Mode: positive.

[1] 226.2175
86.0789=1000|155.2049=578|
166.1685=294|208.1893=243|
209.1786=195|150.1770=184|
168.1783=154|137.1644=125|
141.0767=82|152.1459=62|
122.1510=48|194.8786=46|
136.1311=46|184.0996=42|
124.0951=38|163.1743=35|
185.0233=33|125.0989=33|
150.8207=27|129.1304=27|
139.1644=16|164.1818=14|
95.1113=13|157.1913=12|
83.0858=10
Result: Ion formula probably C14H28NO+. A better scan would help confirm this. Some main peaks are unassigned, so the spectrum may be mixed. Elutes at 29.7 min.

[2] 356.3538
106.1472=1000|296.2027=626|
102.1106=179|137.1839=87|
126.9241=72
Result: Composition C22H46NO2+; not identified further. Some main peaks are unassigned, so the spectrum may be mixed. Elutes at 29.4 min.

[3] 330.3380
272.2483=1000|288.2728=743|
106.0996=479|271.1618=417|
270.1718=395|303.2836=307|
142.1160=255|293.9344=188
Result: Ion formula probably C20H44NO2+. Some main peaks are unassigned, so the spectrum may be mixed. Elutes at 29.4 min.

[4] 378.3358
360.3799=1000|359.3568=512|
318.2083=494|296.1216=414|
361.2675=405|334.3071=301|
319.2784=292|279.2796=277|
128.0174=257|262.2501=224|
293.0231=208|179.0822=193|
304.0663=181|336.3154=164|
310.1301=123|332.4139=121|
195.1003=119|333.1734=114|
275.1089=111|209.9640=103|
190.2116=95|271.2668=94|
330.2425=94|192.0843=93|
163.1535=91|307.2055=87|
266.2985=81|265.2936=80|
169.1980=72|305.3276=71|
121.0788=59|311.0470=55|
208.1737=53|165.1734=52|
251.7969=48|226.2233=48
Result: Ion formula probably C22H45NNaO2+. Another ion of the same compound would help confirm this. Some main peaks are unassigned, so the spectrum may be mixed. Elutes at 29.6 min.

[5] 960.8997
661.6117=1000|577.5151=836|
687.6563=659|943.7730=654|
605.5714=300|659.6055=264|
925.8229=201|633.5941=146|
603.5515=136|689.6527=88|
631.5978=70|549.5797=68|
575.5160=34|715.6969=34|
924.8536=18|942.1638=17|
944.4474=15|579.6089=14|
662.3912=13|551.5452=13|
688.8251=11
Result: Composition C61H118NO6+; not identified further. Elutes at 29.5 min.

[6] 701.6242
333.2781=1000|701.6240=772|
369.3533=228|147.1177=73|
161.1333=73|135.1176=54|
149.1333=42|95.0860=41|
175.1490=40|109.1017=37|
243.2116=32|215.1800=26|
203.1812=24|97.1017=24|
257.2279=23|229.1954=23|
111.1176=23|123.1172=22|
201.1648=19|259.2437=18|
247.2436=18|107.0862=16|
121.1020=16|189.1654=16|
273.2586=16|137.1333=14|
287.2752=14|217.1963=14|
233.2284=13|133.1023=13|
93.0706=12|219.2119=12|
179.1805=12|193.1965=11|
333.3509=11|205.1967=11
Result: Tentatively the lipid CE 20:1 (C47H82O2, [M+Na]+). Elutes at 29.7 min.

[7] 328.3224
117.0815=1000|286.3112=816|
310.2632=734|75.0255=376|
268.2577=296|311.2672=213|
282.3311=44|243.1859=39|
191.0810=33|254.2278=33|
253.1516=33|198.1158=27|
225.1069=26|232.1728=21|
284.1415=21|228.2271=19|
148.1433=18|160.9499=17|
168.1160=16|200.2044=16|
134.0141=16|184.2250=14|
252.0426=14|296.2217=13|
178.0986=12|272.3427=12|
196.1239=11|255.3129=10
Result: Losses from the precursor: C2H2O to 286.3112. Ion formula probably C20H42NO2+. Some main peaks are unassigned, so the spectrum may be mixed. Elutes at 29.7 min.

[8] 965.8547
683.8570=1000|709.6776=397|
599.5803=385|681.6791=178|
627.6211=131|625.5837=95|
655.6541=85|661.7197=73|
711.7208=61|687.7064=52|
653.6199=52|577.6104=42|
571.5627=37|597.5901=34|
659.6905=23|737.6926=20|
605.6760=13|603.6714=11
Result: Ion formula probably C61H114NaO6+. A better scan would help confirm this. Elutes at 29.5 min.

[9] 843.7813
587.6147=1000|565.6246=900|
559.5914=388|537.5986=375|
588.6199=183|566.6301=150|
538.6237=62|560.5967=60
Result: Ion formula probably C53H104NaO5+. Another ion of the same compound would help confirm this. Elutes at 29.5 min.

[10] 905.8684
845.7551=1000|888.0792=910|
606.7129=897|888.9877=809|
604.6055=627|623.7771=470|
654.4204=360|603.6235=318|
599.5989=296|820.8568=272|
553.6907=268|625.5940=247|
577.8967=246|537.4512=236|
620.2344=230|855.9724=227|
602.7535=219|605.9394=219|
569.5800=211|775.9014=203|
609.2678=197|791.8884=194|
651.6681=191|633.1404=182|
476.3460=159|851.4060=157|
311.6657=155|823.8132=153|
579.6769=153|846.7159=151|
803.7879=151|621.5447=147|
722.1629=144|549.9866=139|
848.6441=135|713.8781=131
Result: Ion formula probably C57H113N2O5+. Another ion of the same compound would help confirm this. Elutes at 29.5 min.

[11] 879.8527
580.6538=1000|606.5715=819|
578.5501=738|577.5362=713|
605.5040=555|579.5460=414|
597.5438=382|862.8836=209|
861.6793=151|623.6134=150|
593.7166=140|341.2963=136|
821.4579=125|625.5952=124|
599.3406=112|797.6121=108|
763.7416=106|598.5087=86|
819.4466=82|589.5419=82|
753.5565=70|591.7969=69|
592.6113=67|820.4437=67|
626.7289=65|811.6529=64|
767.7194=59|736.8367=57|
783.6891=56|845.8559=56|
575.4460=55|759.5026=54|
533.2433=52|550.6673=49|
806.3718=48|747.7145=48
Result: Ion formula probably C55H111N2O5+. Another ion of the same compound would help confirm this. Elutes at 29.5 min.

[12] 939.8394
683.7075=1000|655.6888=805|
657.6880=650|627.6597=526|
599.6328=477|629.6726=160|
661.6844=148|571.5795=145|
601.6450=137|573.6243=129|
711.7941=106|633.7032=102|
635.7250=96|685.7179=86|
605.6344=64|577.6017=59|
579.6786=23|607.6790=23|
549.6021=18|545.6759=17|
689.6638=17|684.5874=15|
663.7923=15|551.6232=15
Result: Ion formula probably C59H112NaO6+. A better scan would help confirm this. Elutes at 29.6 min.

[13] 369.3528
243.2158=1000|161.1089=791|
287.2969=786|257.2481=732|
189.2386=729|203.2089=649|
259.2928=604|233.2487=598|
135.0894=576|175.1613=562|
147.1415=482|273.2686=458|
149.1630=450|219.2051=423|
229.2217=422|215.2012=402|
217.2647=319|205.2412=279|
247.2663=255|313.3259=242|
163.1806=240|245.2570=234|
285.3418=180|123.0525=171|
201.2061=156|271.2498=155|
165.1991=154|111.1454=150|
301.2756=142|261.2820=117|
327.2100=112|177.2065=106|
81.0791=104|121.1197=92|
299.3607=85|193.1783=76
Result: Composition C27H45+; not identified further. A better scan would help confirm this. Some main peaks are unassigned, so the spectrum may be mixed. Elutes at 29.8 min.

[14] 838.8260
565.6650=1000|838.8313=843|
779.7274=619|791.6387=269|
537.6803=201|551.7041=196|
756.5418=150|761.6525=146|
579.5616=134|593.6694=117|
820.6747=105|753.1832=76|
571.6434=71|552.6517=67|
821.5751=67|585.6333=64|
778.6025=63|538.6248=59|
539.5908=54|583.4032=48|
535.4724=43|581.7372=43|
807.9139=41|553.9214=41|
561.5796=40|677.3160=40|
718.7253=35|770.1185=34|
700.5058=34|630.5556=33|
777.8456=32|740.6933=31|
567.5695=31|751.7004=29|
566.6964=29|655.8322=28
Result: Ion formula probably C53H108NO5+. A better scan would help confirm this. Elutes at 29.5 min.

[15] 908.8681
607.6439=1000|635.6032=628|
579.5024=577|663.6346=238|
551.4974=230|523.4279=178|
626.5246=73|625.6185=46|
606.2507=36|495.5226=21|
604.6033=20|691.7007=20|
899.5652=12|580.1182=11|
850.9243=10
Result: Ion formula probably C57H114NO6+. Elutes at 29.6 min.

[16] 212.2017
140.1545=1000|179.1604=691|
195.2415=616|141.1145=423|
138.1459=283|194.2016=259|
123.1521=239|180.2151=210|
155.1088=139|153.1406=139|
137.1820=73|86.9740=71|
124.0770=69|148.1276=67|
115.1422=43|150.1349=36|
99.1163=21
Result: Ion formula probably C13H26NO+. Some main peaks are unassigned, so the spectrum may be mixed. Elutes at 29.8 min.

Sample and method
Source: Homo sapiens
Mass spectrometer: LTQ Orbitrap Velos
Material: cells
Treatment: viral protein orf7b plasmid
Strain: HEK293T
Time: 48 h
Data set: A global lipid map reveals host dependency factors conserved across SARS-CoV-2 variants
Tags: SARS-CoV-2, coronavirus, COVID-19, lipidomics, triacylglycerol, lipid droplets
